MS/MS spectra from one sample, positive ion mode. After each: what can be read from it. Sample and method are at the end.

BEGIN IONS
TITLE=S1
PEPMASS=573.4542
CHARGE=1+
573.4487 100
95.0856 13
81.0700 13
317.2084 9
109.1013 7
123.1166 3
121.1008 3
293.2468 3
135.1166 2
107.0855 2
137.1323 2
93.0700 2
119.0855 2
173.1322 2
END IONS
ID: By mass alone: 173.1322 C13H17+, 137.1323 C10H17+, 135.1166 C10H15+, 123.1166 C9H15+, 121.1008 C9H13+, 119.0855 C9H11+, 109.1013 C8H13+, 107.0855 C8H11+, 95.0856 C7H11+, 93.0700 C7H9+, 81.0700 C6H9+. RT 6.7 min.

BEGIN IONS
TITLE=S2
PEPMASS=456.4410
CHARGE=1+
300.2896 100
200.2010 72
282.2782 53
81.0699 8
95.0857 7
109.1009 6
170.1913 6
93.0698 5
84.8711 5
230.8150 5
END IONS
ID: Formula candidates: C28H58NO3+, score 0.88. If right, neutral C28H57NO3, [M+H]+. Assuming C28H58NO3+: main product ions: 300.2896 C18H38NO2+, 282.2782 C18H36NO+, 200.2010 C12H26NO+, 170.1913 C11H24N+, 109.1009 C8H13+, 95.0857 C7H11+, 93.0698 C7H9+, 81.0699 C6H9+. RT 7.5 min.

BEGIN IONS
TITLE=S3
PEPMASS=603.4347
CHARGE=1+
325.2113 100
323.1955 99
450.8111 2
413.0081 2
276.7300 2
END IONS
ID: Formula candidates: C35H59N2O6+, score 0.16. RT 6.9 min.

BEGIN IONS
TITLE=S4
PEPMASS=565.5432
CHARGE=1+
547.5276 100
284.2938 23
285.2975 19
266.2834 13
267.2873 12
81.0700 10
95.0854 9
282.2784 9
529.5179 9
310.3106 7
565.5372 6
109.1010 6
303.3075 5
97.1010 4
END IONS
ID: By mass alone: 109.1010 C8H13+, 95.0854 C7H11+, 81.0700 C6H9+. RT 7.4 min.

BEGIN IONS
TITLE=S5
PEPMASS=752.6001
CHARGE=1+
262.2526 100 C18H32N+
572.5416 13 C38H70NO2+
245.2273 6 C18H29+
81.0701 4 C6H9+
93.0699 4
250.2508 3
208.8556 3
471.0705 3
151.0299 3
96.0807 3
94.0652 3
END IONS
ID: Ion formula probably C44H82NO8+. Likely class: Sphingolipids. RT 7.4 min.

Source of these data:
Organism: Zea mays, Bacillus subtilis
Instrument: Q-Exactive
Preparation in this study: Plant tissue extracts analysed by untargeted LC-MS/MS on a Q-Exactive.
Material: seed
Time: time point T1
Title: Corn Time Laps II
Repository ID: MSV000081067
